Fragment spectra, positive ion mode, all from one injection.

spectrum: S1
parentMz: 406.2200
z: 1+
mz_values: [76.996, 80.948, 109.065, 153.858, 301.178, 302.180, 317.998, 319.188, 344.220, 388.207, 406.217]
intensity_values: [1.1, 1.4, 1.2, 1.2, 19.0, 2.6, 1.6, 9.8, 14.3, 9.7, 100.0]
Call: Low-mass fragments fit 109.065 C7H9O+. RT = 17.7 min

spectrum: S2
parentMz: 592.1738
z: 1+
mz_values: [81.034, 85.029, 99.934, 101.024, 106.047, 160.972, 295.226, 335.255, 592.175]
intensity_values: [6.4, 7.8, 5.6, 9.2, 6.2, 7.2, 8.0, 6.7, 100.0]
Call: [M+K]+ of C33H31NO7; probably moupilonin, COc1cc(C2Oc3cc(OC)c4c(c3C2C(=O)NCCc2ccc(O)cc2)CCc2cc(O)ccc2-4)ccc1O or a near isomer. This ion alone may not settle the call. RT = 17.7 min.
Peaks:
m/z 81.034 C5H5O+
m/z 85.029 C4H5O2+
m/z 101.024 C4H5O3+
m/z 160.972 C4HO7+
m/z 592.175 precursor

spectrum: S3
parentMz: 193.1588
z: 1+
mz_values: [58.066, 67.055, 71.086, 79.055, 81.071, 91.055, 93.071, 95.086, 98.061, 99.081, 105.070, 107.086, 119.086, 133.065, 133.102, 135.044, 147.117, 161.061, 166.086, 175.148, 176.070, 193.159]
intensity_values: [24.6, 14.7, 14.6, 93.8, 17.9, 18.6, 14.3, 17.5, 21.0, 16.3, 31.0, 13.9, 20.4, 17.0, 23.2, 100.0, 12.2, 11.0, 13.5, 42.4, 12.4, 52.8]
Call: Ion formula C13H21O+; adduct and structure open. RT = 17.7 min.
Peaks:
m/z 67.055 C5H7+
m/z 71.086 C5H11+
m/z 79.055 C6H7+
m/z 81.071 C6H9+
m/z 91.055 C7H7+
m/z 93.071 C7H9+
m/z 95.086 C7H11+
m/z 99.081 C6H11O+
m/z 105.070 C8H9+
m/z 107.086 C8H11+
m/z 119.086 C9H11+
m/z 133.102 C10H13+
m/z 147.117 C11H15+
m/z 175.148 C13H19+
m/z 193.159 precursor

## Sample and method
Species: Cyrtopodium glutiniferum
MS platform: Q Exactive Plus
Study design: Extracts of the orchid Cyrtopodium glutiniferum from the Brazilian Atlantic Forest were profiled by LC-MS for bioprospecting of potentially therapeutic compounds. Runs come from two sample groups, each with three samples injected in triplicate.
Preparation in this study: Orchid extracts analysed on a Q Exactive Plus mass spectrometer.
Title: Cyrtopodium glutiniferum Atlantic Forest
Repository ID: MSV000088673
